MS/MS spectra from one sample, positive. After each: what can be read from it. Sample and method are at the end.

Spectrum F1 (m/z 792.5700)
183.9757 30
297.1101 9 C18H17O4+
385.2501 6 C28H33O+
496.3827 4
521.4200 9
522.3359 7
547.4766 3
596.4330 5
605.5553 13
606.6035 17
607.5474 100
610.3803 5
651.5378 9
652.5131 4
758.5556 5
774.5358 46 C42H79O10P+•
775.5471 6
-> Probably PS 36:0, C42H82NO10P, as [M+H]+. This scan alone may not settle the call. Estimated probability 0.80. RT 1596 s.

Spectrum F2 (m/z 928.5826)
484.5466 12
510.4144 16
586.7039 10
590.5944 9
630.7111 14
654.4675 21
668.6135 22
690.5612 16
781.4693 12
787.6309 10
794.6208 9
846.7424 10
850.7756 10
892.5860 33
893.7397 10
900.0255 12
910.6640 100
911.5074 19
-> Best ion formula, uncertain: C49H87NO13P+. RT 1558 s.

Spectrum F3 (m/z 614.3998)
91.0536 100 C7H7+
95.0849 5 C7H11+
105.0327 15 C7H5O+
105.0687 3
109.1001 4
111.0432 14 C6H7O2+
129.0536 19 C6H9O3+
-> C36H56NO7+; most likely C36H52O7 as [M+NH4]+. No structure assigned. Estimated probability 0.87. RT 1607 s.

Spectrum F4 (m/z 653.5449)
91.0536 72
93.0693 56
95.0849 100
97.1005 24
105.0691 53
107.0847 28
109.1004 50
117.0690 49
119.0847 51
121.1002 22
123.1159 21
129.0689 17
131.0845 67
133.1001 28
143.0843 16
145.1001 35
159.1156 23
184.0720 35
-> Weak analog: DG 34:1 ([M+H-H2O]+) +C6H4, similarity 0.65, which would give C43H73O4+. Tentative formulas, best first: C43H73O4+ (100% of fragment height). Assuming C43H73O4+: peaks explained: 159.1156 C12H15+, 145.1001 C11H13+, 143.0843 C11H11+, 133.1001 C10H13+, 131.0845 C10H11+, 129.0689 C10H9+, 123.1159 C9H15+, 121.1002 C9H13+, 119.0847 C9H11+, 117.0690 C9H9+, 109.1004 C8H13+, 107.0847 C8H11+, 105.0691 C8H9+, 97.1005 C7H13+, 95.0849 C7H11+, 93.0693 C7H9+, 91.0536 C7H7+. RT 1584 s.

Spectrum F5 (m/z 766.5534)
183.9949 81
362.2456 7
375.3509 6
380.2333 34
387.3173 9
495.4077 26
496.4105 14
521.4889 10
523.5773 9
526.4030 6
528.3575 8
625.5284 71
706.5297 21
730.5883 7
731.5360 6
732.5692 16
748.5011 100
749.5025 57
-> Best ion formula, uncertain: C40H81NO10P+. This scan alone may not settle the call. RT 1586 s.

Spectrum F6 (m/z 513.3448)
401.2205 21 C24H34O3P+
457.2830 100 C28H42O3P+ (C4H8 lost)
513.3453 13 precursor
-> Best ion formula, uncertain: C32H50O3P+. Estimated probability 0.72. RT 1607 s.
Ranked candidates for C32H49O3P [M+H]+: CC(C)COp1oc2c(C(C)(C)C)cc(C(C)(C)C)cc2c2cc(C(C)(C)C)cc(C(C)(C)C)c2o1, p=0.12; CCCCOp1oc2c(C(C)(C)C)cc(C(C)(C)C)cc2c2cc(C(C)(C)C)cc(C(C)(C)C)c2o1 (in silico), p=0.08; CC(C)COp1oc2c(CC(C)C)cc(CC(C)C)cc2c2cc(CC(C)C)cc(CC(C)C)c2o1, p=0.04; other, p=0.76

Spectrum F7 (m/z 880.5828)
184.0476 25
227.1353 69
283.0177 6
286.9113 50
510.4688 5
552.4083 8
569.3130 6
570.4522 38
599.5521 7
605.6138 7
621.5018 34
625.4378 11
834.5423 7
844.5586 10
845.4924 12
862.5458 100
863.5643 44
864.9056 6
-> Best ion formula, uncertain: C45H87NO13P+. This scan alone may not settle the call. Some main peaks are unassigned, so the spectrum may be mixed. RT 1563 s.

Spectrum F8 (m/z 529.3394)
305.0913 3
361.1537 28 C20H26O4P+
417.2154 100 C24H34O4P+
473.2782 22 C28H42O4P+ (C4H8 lost)
-> Best ion formula, uncertain: C32H50O4P+. Estimated probability 0.52. RT 1579 s.

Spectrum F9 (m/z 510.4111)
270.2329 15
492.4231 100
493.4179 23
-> Best ion formula, uncertain: C30H56NO5+. This scan alone may not settle the call. Some main peaks are unassigned, so the spectrum may be mixed. RT 1569 s.

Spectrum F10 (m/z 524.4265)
184.0478 8
195.0848 3
254.2985 6
270.2526 29
271.2069 5
275.1705 4
281.1641 5
342.2002 4
481.2427 6
506.3943 100 C31H54O5+•
507.4056 34
-> Best ion formula, uncertain: C31H58NO5+. This scan alone may not settle the call. Estimated probability 0.76. RT 1568 s.

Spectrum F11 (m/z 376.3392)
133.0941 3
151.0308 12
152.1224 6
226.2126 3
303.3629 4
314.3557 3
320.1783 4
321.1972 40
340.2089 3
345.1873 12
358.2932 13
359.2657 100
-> Best ion formula, uncertain: C21H46NO4+. This scan alone may not settle the call. Some main peaks are unassigned, so the spectrum may be mixed. RT 1554 s.

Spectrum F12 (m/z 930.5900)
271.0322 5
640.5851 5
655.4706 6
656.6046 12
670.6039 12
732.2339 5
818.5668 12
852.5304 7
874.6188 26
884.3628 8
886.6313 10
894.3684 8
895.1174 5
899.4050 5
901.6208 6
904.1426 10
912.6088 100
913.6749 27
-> Best ion formula, uncertain: C49H87NO13P+. The selected precursor is its M+2 isotope peak. RT 1566 s.

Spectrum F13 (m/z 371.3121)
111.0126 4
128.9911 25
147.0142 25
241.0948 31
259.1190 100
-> The ion is C22H43O4+. This scan alone may not settle the call. Some main peaks are unassigned, so the spectrum may be mixed. RT 1582 s.

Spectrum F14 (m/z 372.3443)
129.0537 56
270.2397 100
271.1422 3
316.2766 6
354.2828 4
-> Tentative formulas, best first: C22H46NO3+ (55% of fragment height). Top candidate: [M+H]+ of C22H45NO3. Assuming C22H46NO3+: main product ions: 270.2397 C16H32NO2+, 129.0537 C6H9O3+. RT 1553 s.

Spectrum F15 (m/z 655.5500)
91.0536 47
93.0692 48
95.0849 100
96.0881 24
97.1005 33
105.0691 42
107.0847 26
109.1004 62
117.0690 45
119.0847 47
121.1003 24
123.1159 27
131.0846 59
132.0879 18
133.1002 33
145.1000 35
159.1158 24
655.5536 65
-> Tentative formulas, best first: C45H71N2O+ (89% of fragment height). Small ions: 159.1158 C12H15+, 145.1000 C11H13+, 133.1002 C10H13+, 131.0846 C10H11+, 123.1159 C9H15+, 121.1003 C9H13+, 119.0847 C9H11+, 117.0690 C9H9+, 109.1004 C8H13+, 107.0847 C8H11+, 105.0691 C8H9+, 97.1005 C7H13+, 95.0849 C7H11+, 93.0692 C7H9+, 91.0536 C7H7+. Often a marker: 91.0536 (benzyl or tropylium); isomers are possible. RT 1610 s.

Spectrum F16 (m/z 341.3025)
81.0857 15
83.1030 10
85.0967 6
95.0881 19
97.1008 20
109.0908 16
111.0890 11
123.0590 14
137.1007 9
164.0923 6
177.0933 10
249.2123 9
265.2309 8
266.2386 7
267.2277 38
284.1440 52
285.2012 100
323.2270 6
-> Best ion formula, uncertain: C21H41O3+. This scan alone may not settle the call. Some main peaks are unassigned, so the spectrum may be mixed. RT 1586 s.

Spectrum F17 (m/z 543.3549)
225.0658 29 C11H14O3P+
281.1281 34 C15H22O3P+
291.1123 8 C16H20O3P+
347.1746 18 C20H28O3P+
375.1691 19 C21H28O4P+
431.2314 100 C25H36O4P+
487.2937 29 C29H44O4P+ (C4H8 lost)
-> C33H52O4P+; most likely C33H51O4P as [M+H]+. No structure assigned. Estimated probability 0.88. RT 1580 s.

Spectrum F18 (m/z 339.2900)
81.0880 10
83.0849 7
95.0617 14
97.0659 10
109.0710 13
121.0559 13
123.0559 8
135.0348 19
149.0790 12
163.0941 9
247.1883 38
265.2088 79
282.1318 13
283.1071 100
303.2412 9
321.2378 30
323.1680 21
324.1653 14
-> Small ions: 83.0849 C6H11+. RT 1591 s.

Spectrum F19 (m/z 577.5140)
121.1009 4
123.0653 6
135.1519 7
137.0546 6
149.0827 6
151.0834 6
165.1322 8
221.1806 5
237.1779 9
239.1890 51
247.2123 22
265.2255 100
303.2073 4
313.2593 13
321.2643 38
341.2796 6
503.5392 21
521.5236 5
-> The ion is C37H69O4+. This scan alone may not settle the call. RT 1606 s.

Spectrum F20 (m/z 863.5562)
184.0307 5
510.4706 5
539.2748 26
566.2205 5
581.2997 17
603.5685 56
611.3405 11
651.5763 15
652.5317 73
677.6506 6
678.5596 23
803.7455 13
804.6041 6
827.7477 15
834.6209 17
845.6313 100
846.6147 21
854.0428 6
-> Best ion formula, uncertain: C45H84O13P+. This scan alone may not settle the call. RT 1567 s.

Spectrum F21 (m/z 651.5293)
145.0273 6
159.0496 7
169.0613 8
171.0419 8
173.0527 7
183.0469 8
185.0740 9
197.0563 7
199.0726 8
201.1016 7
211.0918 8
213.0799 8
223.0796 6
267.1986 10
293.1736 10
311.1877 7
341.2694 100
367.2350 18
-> Best ion formula, uncertain: C43H71O4+. This scan alone may not settle the call. RT 1557 s.

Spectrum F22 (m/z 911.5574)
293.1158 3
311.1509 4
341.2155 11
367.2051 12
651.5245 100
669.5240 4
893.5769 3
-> Best ion formula, uncertain: C49H84O13P+. RT 1559 s.

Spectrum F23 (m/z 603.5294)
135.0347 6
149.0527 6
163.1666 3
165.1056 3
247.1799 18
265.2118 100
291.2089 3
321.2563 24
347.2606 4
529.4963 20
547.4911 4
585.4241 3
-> Best ion formula, uncertain: C39H71O4+. RT 1573 s.

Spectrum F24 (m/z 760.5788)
184.0359 100 C4H11NO5P+
575.5162 43 C41H67O+
617.4370 7
700.5528 7
742.5320 8
743.5457 25
-> The ion is C42H83NO8P+. This scan alone may not settle the call. Estimated probability 0.96. RT 1561 s.

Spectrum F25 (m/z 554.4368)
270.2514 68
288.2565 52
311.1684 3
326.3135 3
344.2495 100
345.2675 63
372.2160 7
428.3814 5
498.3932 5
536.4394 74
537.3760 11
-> Best ion formula, uncertain: C32H60NO6+. This scan alone may not settle the call. Some main peaks are unassigned, so the spectrum may be mixed. RT 1570 s.

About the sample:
Organism or sample type: Homo sapiens
Mass spectrometer: LTQ Orbitrap Velos
Preparation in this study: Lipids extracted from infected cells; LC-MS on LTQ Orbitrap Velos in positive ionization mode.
Sample metadata: strain: 2B4; material: cells; dose: MOI 5; time: 0 h post-infection; method: lipidomics, positive ionization, LTQ Orbitrap Velos; treatment: mock infection
Data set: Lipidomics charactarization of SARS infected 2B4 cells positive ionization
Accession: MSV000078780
